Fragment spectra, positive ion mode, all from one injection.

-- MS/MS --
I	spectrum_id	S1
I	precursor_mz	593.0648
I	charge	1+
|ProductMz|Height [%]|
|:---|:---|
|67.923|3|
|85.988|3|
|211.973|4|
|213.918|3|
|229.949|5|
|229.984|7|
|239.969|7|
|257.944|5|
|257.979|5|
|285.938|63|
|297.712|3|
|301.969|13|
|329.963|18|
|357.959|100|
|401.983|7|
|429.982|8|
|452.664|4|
Likely inorganic or metal-containing ion. Estimated probability 0.80. tR 6.8 min.

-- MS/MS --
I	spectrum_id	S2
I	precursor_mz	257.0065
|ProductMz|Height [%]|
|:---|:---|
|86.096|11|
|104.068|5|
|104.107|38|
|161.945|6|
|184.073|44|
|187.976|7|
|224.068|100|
Not annotated. tR 6.8 min.

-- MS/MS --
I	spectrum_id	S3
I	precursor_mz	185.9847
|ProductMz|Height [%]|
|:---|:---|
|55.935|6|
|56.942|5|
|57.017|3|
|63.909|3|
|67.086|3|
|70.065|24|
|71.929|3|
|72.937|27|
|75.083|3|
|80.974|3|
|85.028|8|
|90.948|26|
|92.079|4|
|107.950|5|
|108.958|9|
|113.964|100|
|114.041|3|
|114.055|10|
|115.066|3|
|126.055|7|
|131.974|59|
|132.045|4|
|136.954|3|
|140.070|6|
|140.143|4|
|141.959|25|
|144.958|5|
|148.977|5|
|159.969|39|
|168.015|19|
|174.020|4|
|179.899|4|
Likely inorganic or metal-containing ion. Estimated probability 0.80. tR 6.8 min.

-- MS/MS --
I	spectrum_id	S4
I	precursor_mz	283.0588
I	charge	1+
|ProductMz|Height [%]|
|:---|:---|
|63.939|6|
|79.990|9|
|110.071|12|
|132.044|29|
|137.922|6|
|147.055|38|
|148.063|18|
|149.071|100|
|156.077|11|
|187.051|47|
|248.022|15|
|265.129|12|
Tentative formulas, best first: C11H12ClN4O3+ (score 0.29, explains 85%). Mass differences fit H2O + NH3 to 248.022. By mass alone: 110.071 C5H8N3+. tR 6.8 min.

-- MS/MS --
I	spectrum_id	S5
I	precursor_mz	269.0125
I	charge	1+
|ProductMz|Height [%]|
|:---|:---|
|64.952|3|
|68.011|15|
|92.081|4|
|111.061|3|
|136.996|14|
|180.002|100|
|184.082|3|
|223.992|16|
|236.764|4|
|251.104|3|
Tentative formulas, best first: C6H6N4NaO7+ (score 0.20, explains 66%). Mass differences fit CH3NO to 223.992. tR 6.9 min.

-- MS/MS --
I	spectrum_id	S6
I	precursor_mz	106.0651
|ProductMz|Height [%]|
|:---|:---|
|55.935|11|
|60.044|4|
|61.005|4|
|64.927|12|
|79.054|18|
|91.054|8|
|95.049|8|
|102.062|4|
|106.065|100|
Composition C7H8N+; not identified further. tR 6.9 min.

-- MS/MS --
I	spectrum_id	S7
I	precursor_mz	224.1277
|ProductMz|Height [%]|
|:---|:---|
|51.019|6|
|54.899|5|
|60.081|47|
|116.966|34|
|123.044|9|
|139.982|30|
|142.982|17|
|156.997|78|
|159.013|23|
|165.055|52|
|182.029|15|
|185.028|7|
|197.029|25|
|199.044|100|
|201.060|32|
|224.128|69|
Composition C12H18NO3+; not identified further. A better scan would help confirm this. Some main peaks are unassigned, so the spectrum may be mixed. tR 6.9 min.

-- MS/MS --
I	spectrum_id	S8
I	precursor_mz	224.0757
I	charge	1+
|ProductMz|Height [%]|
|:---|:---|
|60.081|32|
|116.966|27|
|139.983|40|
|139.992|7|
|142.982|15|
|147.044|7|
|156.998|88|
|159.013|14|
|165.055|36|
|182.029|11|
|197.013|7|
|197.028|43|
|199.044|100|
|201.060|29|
Mass differences fit C3H6 to 182.029. By mass alone: 60.081 C3H10N+. tR 6.9 min.

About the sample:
Sample origin: Homo sapiens
Preparation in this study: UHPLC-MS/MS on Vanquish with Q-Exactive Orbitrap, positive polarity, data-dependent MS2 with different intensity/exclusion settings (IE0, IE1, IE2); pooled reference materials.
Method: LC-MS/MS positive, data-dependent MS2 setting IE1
Material: plasma
Dataset: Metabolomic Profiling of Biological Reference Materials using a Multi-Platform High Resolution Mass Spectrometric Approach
